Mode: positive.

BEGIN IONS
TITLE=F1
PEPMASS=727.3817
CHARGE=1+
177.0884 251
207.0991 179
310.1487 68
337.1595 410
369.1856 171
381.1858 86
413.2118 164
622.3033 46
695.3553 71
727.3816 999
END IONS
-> Best ion formula, uncertain: C27H52N12NaO10+. Eluted at 346 s.
Ranked candidates for C27H52N12O10 [M+Na]+: COCN(COC)c1nc(N(COC)COC)nc(N(COC)CN(COC)c2nc(N(COC)COC)nc(N(COC)COC)n2)n1, p=0.46; something else, p=0.54
Peak assignments: m/z 310.1487 C11H21N5NaO4+; m/z 622.3033 C23H41N11NaO8+; m/z 695.3553 C26H48N12NaO9+ loss of CH4O; m/z 727.3816 precursor

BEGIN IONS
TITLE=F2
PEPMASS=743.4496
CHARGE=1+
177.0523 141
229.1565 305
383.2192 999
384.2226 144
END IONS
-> Best ion formula, uncertain: C44H64NaO8+. Eluted at 346 s.
Peak assignments: m/z 177.0523 C8H10NaO3+; m/z 229.1565 C14H22NaO+; m/z 383.2192 C22H32NaO4+

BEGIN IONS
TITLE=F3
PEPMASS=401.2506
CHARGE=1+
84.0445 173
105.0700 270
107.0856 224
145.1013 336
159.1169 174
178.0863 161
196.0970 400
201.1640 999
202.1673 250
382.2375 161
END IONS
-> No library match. Formula: undetermined. Fragments with one fitting formula: 159.1169 C12H15+, 145.1013 C11H13+, 107.0856 C8H11+, 105.0700 C8H9+, 84.0445 C4H6NO+. Possible markers: 84.0445 (glutamate or glutamine fragment). Eluted at 347 s.

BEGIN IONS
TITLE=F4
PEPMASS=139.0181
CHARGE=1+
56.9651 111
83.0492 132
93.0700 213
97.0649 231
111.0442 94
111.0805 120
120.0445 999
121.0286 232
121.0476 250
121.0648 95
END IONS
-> Reads as calcium adduct ion (CaC4H7N2O+). A better scan would help confirm this. Eluted at 347 s.

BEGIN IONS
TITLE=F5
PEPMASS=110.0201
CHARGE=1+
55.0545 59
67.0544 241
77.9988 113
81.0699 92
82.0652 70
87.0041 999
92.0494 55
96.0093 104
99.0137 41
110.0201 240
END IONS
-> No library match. Formula: undetermined. Eluted at 348 s.

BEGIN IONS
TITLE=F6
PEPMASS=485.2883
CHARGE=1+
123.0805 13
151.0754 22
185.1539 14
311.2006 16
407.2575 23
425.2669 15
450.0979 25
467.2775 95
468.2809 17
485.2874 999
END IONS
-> Likely formula C27H42O6 ([M+Na]+, ion C27H42NaO6+). Eluted at 349 s.
Peak assignments: m/z 123.0805 C8H11O+; m/z 151.0754 C9H11O2+; m/z 185.1539 C11H21O2+; m/z 311.2006 C21H27O2+; m/z 407.2575 C27H35O3+ loss of H7NaO3; m/z 425.2669 C25H38NaO4+ loss of C2H4O2; m/z 467.2775 C27H40NaO5+ loss of H2O; m/z 485.2874 precursor

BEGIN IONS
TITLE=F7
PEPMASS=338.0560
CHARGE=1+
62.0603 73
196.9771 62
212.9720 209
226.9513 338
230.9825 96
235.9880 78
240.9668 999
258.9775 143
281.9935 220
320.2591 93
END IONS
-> Likely inorganic or metal-containing ion. Eluted at 350 s.

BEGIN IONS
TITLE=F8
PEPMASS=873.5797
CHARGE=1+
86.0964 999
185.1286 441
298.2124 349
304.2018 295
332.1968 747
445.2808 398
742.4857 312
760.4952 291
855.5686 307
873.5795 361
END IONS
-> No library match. Formula: undetermined. Precursor loses H2O to 855.5686. Fragments with one fitting formula: 86.0964 C5H12N+. Possible markers: 86.0964 (leucine or isoleucine immonium). Eluted at 352 s.

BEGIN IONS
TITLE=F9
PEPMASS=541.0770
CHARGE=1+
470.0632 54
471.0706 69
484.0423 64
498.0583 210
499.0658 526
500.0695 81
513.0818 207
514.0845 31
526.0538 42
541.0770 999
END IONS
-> Likely formula C29H16O11 ([M+H]+, ion C29H17O11+). Eluted at 352 s.
Peak assignments: m/z 470.0632 C26H14O9+•; m/z 471.0706 C26H15O9+ loss of C3H2O2; m/z 498.0583 C27H14O10+•; m/z 499.0658 C27H15O10+ loss of C2H2O; m/z 513.0818 C28H17O10+ loss of CO; m/z 541.0770 precursor

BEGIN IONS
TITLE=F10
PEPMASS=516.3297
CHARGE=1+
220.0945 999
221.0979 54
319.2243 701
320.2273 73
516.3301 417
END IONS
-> Likely formula C28H47NO6 ([M+Na]+, ion C28H47NNaO6+). Eluted at 352 s.
Peak assignments: m/z 220.0945 C10H15NNaO3+; m/z 319.2243 C18H32NaO3+; m/z 516.3301 precursor

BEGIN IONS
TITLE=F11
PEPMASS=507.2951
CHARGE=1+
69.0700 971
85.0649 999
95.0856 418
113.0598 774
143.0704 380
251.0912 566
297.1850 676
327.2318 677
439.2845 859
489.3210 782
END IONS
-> Best ion formula, uncertain: C28H43O8+. Eluted at 353 s.
Peak assignments: m/z 69.0700 C5H9+; m/z 85.0649 C5H9O+; m/z 95.0856 C7H11+; m/z 113.0598 C6H9O2+; m/z 143.0704 C7H11O3+; m/z 251.0912 C13H15O5+; m/z 297.1850 C20H25O2+; m/z 327.2318 C22H31O2+

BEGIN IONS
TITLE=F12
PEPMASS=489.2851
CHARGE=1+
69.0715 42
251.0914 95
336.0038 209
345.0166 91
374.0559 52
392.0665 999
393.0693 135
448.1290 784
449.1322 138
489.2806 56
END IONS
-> Ion formula C28H41O7+; adduct and structure open. A better scan would help confirm this. Much of the strong signal is not assigned to this ion. Eluted at 353 s.

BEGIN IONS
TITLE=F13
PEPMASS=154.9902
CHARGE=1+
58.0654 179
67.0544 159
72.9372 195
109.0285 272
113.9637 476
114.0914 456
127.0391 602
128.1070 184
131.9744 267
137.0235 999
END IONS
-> Reads as iron adduct ion (FeC4H7N2O+). A better scan would help confirm this. Eluted at 354 s.

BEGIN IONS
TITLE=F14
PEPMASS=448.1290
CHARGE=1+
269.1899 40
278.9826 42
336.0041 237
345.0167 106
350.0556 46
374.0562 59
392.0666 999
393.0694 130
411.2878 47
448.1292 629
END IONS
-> Likely metal adduct ion. Eluted at 355 s.

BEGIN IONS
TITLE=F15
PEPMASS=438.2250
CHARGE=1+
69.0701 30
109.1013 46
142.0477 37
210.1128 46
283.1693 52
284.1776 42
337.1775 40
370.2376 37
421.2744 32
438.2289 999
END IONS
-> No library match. Ranked ion formulas (unconfirmed): C24H33NNaO5+ (score 0.10, explains 91%). Fragments with one fitting formula: 109.1013 C8H13+, 69.0701 C5H9+. Eluted at 355 s.

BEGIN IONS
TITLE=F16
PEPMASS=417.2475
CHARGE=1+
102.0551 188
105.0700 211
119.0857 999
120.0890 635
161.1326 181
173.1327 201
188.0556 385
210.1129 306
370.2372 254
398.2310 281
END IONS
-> Best ion formula, uncertain: C24H34NO5+. What was isolated is the M+1 isotope of that ion. Eluted at 355 s.

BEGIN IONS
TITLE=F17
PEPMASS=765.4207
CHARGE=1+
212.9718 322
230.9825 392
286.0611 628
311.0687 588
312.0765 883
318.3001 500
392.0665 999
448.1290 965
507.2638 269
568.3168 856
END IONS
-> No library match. Formula: undetermined. Eluted at 356 s.

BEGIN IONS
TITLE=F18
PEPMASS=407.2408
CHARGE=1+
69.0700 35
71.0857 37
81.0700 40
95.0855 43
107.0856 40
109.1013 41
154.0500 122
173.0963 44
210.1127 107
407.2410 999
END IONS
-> Likely formula C21H36O6 ([M+Na]+, ion C21H36NaO6+). A better scan would help confirm this. Eluted at 356 s.
Peak assignments: m/z 69.0700 C5H9+; m/z 71.0857 C5H11+; m/z 81.0700 C6H9+; m/z 95.0855 C7H11+; m/z 107.0856 C8H11+; m/z 109.1013 C8H13+; m/z 173.0963 C12H13O+; m/z 407.2410 precursor

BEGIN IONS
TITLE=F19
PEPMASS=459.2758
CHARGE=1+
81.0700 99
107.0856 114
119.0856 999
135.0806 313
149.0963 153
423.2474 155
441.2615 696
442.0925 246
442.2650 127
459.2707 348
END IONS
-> Best ion formula, uncertain: C27H39O6+. A better scan would help confirm this. Eluted at 357 s.
Peak assignments: m/z 81.0700 C6H9+; m/z 107.0856 C8H11+; m/z 119.0856 C9H11+; m/z 135.0806 C9H11O+; m/z 149.0963 C10H13O+; m/z 459.2707 precursor

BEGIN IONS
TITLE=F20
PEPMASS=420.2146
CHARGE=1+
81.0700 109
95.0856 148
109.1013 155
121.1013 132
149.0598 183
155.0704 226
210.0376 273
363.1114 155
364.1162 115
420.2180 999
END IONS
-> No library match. Formula: undetermined. Fragments with one fitting formula: 155.0704 C8H11O3+, 109.1013 C8H13+, 95.0856 C7H11+, 81.0700 C6H9+. Eluted at 358 s.

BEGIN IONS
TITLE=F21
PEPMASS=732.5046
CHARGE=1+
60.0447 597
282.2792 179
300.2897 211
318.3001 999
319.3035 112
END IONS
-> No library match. Ranked ion formulas (unconfirmed): C42H70NO9+ (score 0.75, explains 85%). Top candidate: [M+H]+ of C42H69NO9. Under C42H70NO9+: fragments: 318.3001 C18H40NO3+, 300.2897 C18H38NO2+, 282.2792 C18H36NO+, 60.0447 C2H6NO+. Eluted at 358 s.

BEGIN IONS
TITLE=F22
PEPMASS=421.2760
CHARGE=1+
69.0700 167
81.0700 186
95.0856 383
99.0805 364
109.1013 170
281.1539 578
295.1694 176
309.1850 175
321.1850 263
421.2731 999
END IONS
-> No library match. Formula: undetermined. Fragments with one fitting formula: 109.1013 C8H13+, 99.0805 C6H11O+, 95.0856 C7H11+, 81.0700 C6H9+, 69.0700 C5H9+. Eluted at 360 s.

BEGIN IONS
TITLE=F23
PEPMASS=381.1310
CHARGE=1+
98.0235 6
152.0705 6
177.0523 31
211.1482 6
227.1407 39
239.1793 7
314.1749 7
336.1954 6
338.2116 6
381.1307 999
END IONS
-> Likely formula C20H22O6 ([M+Na]+, ion C20H22NaO6+). Eluted at 360 s.

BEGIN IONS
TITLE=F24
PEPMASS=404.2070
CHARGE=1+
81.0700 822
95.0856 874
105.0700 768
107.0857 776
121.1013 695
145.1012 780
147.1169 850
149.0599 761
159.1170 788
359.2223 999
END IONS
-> Ion formula C22H30NO6+; adduct and structure open. Eluted at 361 s.
Peak assignments: m/z 81.0700 C6H9+; m/z 95.0856 C7H11+; m/z 105.0700 C8H9+; m/z 107.0857 C8H11+; m/z 145.1012 C11H13+; m/z 147.1169 C11H15+; m/z 149.0599 C9H9O2+; m/z 159.1170 C12H15+

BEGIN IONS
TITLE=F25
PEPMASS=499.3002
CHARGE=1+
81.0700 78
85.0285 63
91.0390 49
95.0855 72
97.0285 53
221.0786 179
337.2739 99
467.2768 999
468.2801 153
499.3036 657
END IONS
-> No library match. Formula: undetermined. Fragments with one fitting formula: 97.0285 C5H5O2+, 95.0855 C7H11+, 85.0285 C4H5O2+, 81.0700 C6H9+. Eluted at 361 s.

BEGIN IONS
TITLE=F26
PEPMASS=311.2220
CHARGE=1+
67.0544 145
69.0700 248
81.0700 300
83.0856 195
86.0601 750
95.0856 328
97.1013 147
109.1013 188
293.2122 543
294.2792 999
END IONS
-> Ion formula C18H31O4+; adduct and structure open. Eluted at 363 s.
Peak assignments: m/z 67.0544 C5H7+; m/z 69.0700 C5H9+; m/z 81.0700 C6H9+; m/z 83.0856 C6H11+; m/z 95.0856 C7H11+; m/z 97.1013 C7H13+; m/z 109.1013 C8H13+; m/z 293.2122 C18H29O3+ loss of H2O

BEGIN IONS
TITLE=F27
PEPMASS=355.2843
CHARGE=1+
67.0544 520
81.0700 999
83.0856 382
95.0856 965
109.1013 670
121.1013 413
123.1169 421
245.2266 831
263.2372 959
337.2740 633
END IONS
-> Likely formula C21H38O4 ([M+H]+, ion C21H39O4+). Eluted at 363 s.
Peak assignments: m/z 67.0544 C5H7+; m/z 81.0700 C6H9+; m/z 83.0856 C6H11+; m/z 95.0856 C7H11+; m/z 109.1013 C8H13+; m/z 123.1169 C9H15+; m/z 245.2266 C18H29+; m/z 263.2372 C18H31O+ loss of C3H8O3; m/z 337.2740 C21H37O3+ loss of H2O

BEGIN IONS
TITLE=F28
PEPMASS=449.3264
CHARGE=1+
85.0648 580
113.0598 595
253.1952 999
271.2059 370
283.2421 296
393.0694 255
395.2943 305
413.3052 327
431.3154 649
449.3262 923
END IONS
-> Best ion formula, uncertain: C27H45O5+. Eluted at 363 s.
Peak assignments: m/z 85.0648 C5H9O+; m/z 113.0598 C6H9O2+; m/z 271.2059 C19H27O+; m/z 283.2421 C21H31+; m/z 395.2943 C27H39O2+ loss of 3 H2O; m/z 413.3052 C27H41O3+ loss of 2 H2O; m/z 431.3154 C27H43O4+ loss of H2O; m/z 449.3262 precursor

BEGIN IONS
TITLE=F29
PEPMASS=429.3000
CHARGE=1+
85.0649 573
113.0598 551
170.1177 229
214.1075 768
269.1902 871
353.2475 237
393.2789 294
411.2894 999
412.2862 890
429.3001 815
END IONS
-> Likely formula C27H40O4 ([M+H]+, ion C27H41O4+). Class: Steroids and steroid derivatives. Eluted at 367 s.
Peak assignments: m/z 85.0649 C5H9O+; m/z 113.0598 C6H9O2+; m/z 269.1902 C19H25O+; m/z 353.2475 C24H33O2+ loss of C3H8O2; m/z 393.2789 C27H37O2+ loss of 2 H2O; m/z 411.2894 C27H39O3+ loss of H2O; m/z 429.3001 precursor

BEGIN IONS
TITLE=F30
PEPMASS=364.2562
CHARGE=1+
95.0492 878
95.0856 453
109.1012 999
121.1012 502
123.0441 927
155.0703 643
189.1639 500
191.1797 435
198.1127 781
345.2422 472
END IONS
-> Best ion formula, uncertain: C22H35O4+. What was isolated is the M+1 isotope of that ion. Eluted at 368 s.

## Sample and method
Sample origin: Alternaria
Instrument: Q Exactive
Material: fungal culture extract
Extract: ethyl acetate
Time: 3 weeks
Method: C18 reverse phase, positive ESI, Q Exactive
Project: Chemical and Genetic Fungal Diversity
Accession: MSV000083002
